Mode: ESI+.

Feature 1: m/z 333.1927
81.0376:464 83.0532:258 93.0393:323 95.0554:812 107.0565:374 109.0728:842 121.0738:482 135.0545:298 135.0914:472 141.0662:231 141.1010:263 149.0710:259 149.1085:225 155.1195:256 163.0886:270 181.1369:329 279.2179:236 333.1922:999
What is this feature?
Low-mass fragments fit 135.0914 C8H11N2+. Elutes at 4.3 min.

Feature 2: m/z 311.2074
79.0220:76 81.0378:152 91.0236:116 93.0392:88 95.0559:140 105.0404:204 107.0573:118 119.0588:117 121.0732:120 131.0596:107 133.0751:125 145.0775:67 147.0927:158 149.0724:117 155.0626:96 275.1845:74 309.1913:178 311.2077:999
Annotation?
Neutral losses: 2 H2O to 275.1845. Low-mass fragments fit 131.0596 C8H7N2+. Elutes at 4.3 min.

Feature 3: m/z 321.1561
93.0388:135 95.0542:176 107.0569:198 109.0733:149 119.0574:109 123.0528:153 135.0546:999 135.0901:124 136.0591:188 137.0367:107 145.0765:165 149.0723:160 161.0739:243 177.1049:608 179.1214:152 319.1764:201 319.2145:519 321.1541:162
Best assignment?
No confident match or formula. Elutes at 4.3 min.

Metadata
Sample origin: Stereopsis humphreyi
MS platform: impact HD
Sample: extract: methanol; material: mushroom fruiting body tissue; setting: wild collected, mushroom festival, rural
Title: Mount Pisgah Mushrooms 2019 Samples
